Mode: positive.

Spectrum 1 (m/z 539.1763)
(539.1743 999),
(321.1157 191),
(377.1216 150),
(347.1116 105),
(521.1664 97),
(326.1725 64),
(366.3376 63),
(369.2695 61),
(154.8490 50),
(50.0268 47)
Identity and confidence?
Ion formula probably C25H31O13+. This ion alone may not settle the call. It comes off at 1.9 min.

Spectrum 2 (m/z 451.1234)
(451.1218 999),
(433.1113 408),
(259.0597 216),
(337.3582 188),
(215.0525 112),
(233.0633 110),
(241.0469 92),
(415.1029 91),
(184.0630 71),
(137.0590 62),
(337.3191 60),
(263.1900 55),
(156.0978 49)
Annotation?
Ion formula probably C21H23O11+. This ion alone may not settle the call. It comes off at 1.9 min.
Assigned peaks: 451.1218 C21H23O11+ precursor; 433.1113 C21H21O10+ (loss of H2O); 415.1029 C21H19O9+ (loss of 2 H2O); 259.0597 C14H11O5+; 137.0590 C8H9O2+

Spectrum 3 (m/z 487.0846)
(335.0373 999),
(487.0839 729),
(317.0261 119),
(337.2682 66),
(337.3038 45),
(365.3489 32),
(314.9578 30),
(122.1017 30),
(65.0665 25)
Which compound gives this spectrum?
Ion C21H20NaO12+, likely [M+Na]+ of C21H20O12; structure open. It comes off at 2.8 min.
Assigned peaks: 487.0839 C21H20NaO12+ precursor; 335.0373 C13H12NaO9+; 317.0261 C13H10NaO8+

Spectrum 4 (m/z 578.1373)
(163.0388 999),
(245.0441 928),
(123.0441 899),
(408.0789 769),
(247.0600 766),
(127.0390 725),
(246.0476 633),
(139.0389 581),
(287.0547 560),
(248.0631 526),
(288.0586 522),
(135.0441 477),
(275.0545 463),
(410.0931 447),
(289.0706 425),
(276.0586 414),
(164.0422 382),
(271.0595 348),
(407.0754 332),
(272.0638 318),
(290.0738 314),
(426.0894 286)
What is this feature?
Small ions: 139.0389 C7H7O3+, 127.0390 C6H7O3+, 123.0441 C7H7O2+. It comes off at 4.1 min.

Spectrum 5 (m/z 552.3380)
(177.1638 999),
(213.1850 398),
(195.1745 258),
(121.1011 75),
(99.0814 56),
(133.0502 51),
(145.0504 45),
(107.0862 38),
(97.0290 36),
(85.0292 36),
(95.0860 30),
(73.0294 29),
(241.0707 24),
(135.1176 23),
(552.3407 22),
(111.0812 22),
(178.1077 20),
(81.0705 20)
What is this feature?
Tentatively CC1=C(CCC(C)OC2OC(CO)C(O)C(O)C2O)C(C)(C)CC(OC2OC(CO)C(O)C(C)C2O)C1 or a related isomer (C26H46O11, [M+NH4]+). It comes off at 4.3 min.
Assigned peaks: 552.3407 C26H50NO11+ precursor; 213.1850 C13H25O2+; 195.1745 C13H23O+; 177.1638 C13H21+; 145.0504 C6H9O4+; 133.0502 C5H9O4+; 121.1011 C9H13+; 99.0814 C6H11O+
Chance of each structure for C26H46O11 [M+NH4]+: CC1=C(CCC(C)OC2OC(CO)C(O)C(O)C2O)C(C)(C)CC(OC2OC(CO)C(O)C(C)C2O)C1 (0.39); none of these (0.61)

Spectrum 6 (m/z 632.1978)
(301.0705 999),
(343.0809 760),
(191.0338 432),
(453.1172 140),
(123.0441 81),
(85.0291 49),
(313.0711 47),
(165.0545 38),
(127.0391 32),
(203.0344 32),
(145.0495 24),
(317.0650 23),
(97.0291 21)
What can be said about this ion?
Tentatively O=C1CC(c2ccc(OC3OC(CO)C(O)C(O)C3O)c(O)c2)c2c(O)cc3c(c2O1)CC(O)C(c1ccc(O)c(O)c1)O3 or a related isomer (C30H30O14, [M+NH4]+). Likely class: Flavonoids. It comes off at 4.8 min.
Assigned peaks: 453.1172 C24H21O9+; 343.0809 C18H15O7+; 313.0711 C17H13O6+; 301.0705 C16H13O6+; 191.0338 C10H7O4+; 123.0441 C7H7O2+; 85.0291 C4H5O2+
Chance of each structure for C30H30O14 [M+NH4]+: O=C1CC(c2ccc(OC3OC(CO)C(O)C(O)C3O)c(O)c2)c2c(O)cc3c(c2O1)CC(O)C(c1ccc(O)c(O)c1)O3 (0.07); Cinchonain Id 7-glucoside, O=C1CC(c2ccc(O)c(O)c2)c2c(OC3OC(CO)C(O)C(O)C3O)cc3c(c2O1)CC(O)C(c1ccc(O)c(O)c1)O3 (0.06); none of these (0.87)

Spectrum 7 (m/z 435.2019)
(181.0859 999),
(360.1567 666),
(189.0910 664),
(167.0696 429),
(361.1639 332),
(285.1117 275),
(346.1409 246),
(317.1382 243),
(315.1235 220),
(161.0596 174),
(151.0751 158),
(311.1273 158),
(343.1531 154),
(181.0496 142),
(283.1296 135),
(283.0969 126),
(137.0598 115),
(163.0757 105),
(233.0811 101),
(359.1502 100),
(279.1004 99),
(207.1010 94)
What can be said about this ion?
Ion C23H31O8+, likely [M+H]+ of C23H30O8; structure open. It comes off at 5.0 min.
Assigned peaks: 361.1639 C20H25O6+ (loss of C3H6O2); 360.1567 C20H24O6+•; 359.1502 C20H23O6+ (loss of C3H8O2); 346.1409 C19H22O6+•; 343.1531 C20H23O5+ (loss of C3H8O3); 317.1382 C18H21O5+; 315.1235 C18H19O5+; 285.1117 C17H17O4+; 233.0811 C13H13O4+; 207.1010 C12H15O3+; 189.0910 C12H13O2+; 181.0859 C10H13O3+; 181.0496 C9H9O4+; 167.0696 C9H11O3+; 163.0757 C10H11O2+; 161.0596 C10H9O2+; 151.0751 C9H11O2+; 137.0598 C8H9O2+

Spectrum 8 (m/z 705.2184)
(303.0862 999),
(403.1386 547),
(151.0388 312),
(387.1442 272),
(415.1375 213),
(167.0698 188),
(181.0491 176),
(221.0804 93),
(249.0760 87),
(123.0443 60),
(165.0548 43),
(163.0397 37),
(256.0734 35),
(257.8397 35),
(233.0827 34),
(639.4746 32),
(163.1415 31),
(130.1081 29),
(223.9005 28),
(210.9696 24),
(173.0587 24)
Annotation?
Ranked ion formulas (unconfirmed): C37H37O14+ 0.67. If right, neutral C37H36O14, [M+H]+. If C37H37O14+: fragment formulas: 415.1375 C22H23O8+, 403.1386 C21H23O8+, 387.1442 C21H23O7+, 303.0862 C16H15O6+, 249.0760 C13H13O5+, 221.0804 C12H13O4+, 181.0491 C9H9O4+, 167.0698 C9H11O3+, 165.0548 C9H9O3+, 151.0388 C8H7O3+, 123.0443 C7H7O2+. It comes off at 5.7 min.

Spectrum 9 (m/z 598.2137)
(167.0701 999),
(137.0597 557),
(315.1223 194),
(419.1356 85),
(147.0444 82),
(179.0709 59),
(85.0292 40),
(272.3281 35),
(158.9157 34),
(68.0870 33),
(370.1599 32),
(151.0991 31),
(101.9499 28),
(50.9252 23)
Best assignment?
Ion formula probably C27H36NO14+. It comes off at 5.7 min.
Assigned peaks: 419.1356 C21H23O9+; 315.1223 C18H19O5+; 179.0709 C10H11O3+; 167.0701 C9H11O3+; 147.0444 C9H7O2+; 137.0597 C8H9O2+; 85.0292 C4H5O2+

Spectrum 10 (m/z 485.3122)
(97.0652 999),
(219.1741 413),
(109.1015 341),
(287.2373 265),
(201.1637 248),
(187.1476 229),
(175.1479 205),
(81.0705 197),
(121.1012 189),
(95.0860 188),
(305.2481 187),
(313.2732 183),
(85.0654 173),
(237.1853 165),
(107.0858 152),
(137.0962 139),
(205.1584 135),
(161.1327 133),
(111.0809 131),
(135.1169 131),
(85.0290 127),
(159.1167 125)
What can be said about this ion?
Ion formula probably C26H45O8+. It comes off at 6.0 min.
Assigned peaks: 313.2732 C19H37O3+; 305.2481 C20H33O2+; 287.2373 C20H31O+; 237.1853 C15H25O2+; 219.1741 C15H23O+; 205.1584 C14H21O+; 201.1637 C15H21+; 187.1476 C14H19+; 175.1479 C13H19+; 161.1327 C12H17+; 159.1167 C12H15+; 137.0962 C9H13O+; 135.1169 C10H15+; 121.1012 C9H13+; 111.0809 C7H11O+; 109.1015 C8H13+; 107.0858 C8H11+; 97.0652 C6H9O+; 95.0860 C7H11+; 85.0654 C5H9O+; 85.0290 C4H5O2+; 81.0705 C6H9+

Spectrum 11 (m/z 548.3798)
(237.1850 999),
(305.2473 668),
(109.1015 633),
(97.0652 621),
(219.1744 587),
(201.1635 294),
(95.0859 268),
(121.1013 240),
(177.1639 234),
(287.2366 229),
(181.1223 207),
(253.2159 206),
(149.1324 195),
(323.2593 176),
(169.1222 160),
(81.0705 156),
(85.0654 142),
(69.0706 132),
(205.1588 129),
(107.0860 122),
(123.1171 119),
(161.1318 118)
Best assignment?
Ion formula probably C28H54NO9+. A better scan would help confirm this. It comes off at 6.0 min.
Assigned peaks: 323.2593 C20H35O3+; 287.2366 C20H31O+; 253.2159 C16H29O2+; 237.1850 C15H25O2+; 219.1744 C15H23O+; 205.1588 C14H21O+; 201.1635 C15H21+; 181.1223 C11H17O2+; 177.1639 C13H21+; 169.1222 C10H17O2+; 161.1318 C12H17+; 149.1324 C11H17+; 123.1171 C9H15+; 121.1013 C9H13+; 109.1015 C8H13+; 107.0860 C8H11+; 97.0652 C6H9O+; 95.0859 C7H11+; 85.0654 C5H9O+; 81.0705 C6H9+; 69.0706 C5H9+

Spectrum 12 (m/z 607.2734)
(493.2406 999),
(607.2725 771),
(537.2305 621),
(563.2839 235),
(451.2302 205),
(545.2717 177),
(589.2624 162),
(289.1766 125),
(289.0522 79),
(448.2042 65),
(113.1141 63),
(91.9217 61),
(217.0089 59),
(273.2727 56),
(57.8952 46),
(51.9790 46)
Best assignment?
Ion C29H44NaO12+, likely [M+Na]+ of C29H44O12; structure open. Likely class: Prenol lipids. It comes off at 6.1 min.
Assigned peaks: 607.2725 C29H44NaO12+ precursor; 589.2624 C29H42NaO11+ (loss of H2O); 563.2839 C28H44NaO10+ (loss of CO2); 545.2717 C28H42NaO9+ (loss of CH2O3); 537.2305 C25H38NaO11+ (loss of C4H6O); 493.2406 C24H38NaO9+; 451.2302 C22H36NaO8+; 289.1766 C16H26NaO3+; 289.0522 C9H14NaO9+

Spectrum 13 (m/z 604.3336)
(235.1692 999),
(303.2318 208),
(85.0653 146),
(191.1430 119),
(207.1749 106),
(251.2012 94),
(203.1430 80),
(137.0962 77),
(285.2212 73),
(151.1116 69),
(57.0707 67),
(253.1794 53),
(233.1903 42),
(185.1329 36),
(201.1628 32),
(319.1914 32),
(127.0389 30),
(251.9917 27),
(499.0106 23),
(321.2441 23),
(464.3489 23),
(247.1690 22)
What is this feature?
Ion formula probably C29H50NO12+. It comes off at 6.3 min.
Assigned peaks: 303.2318 C20H31O2+; 285.2212 C20H29O+; 253.1794 C15H25O3+; 251.2012 C16H27O2+; 235.1692 C15H23O2+; 233.1903 C16H25O+; 207.1749 C14H23O+; 203.1430 C14H19O+; 191.1430 C13H19O+; 151.1116 C10H15O+; 137.0962 C9H13O+; 85.0653 C5H9O+; 57.0707 C4H9+

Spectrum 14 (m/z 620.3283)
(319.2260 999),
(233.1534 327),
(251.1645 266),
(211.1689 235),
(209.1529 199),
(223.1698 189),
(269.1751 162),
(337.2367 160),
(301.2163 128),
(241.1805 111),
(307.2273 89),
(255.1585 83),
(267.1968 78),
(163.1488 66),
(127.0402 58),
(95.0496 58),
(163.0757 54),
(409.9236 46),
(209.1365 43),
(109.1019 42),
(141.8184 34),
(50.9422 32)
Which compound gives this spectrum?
Ion formula probably C29H50NO13+. It comes off at 6.6 min.
Assigned peaks: 337.2367 C20H33O4+; 319.2260 C20H31O3+; 307.2273 C19H31O3+; 301.2163 C20H29O2+; 269.1751 C15H25O4+; 267.1968 C16H27O3+; 255.1585 C14H23O4+; 251.1645 C15H23O3+; 241.1805 C14H25O3+; 233.1534 C15H21O2+; 223.1698 C14H23O2+; 211.1689 C13H23O2+; 209.1529 C13H21O2+; 163.1488 C12H19+; 163.0757 C10H11O2+; 109.1019 C8H13+; 95.0496 C6H7O+

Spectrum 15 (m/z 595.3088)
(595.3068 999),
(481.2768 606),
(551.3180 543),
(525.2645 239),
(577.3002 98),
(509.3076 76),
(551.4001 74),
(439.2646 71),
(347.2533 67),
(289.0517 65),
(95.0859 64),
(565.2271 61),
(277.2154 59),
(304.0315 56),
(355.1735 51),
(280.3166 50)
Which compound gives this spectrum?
Ion formula probably C29H48NaO11+. It comes off at 7.0 min.
Assigned peaks: 595.3068 C29H48NaO11+ precursor; 577.3002 C29H46NaO10+ (loss of H2O); 551.3180 C28H48NaO9+ (loss of CO2); 509.3076 C26H46NaO8+ (loss of C3H2O3); 481.2768 C24H42NaO8+; 355.1735 C16H28NaO7+; 277.2154 C18H29O2+; 95.0859 C7H11+

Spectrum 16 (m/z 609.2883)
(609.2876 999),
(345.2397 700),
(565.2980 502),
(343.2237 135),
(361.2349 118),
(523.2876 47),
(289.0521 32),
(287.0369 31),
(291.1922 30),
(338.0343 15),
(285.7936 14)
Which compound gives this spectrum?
Ion C29H46NaO12+, likely [M+Na]+ of C29H46O12; structure open. It comes off at 7.1 min.
Assigned peaks: 609.2876 C29H46NaO12+ precursor; 565.2980 C28H46NaO10+ (loss of CO2); 523.2876 C26H44NaO9+ (loss of C3H2O3); 361.2349 C20H34NaO4+; 345.2397 C20H34NaO3+; 343.2237 C20H32NaO3+; 291.1922 C16H28NaO3+; 289.0521 C9H14NaO9+; 287.0369 C9H12NaO9+

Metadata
Sample origin: Persea americana
Acquired on: Orbitrap Fusion
Setting: botanical garden, adult live plants
Material: leaf
Project: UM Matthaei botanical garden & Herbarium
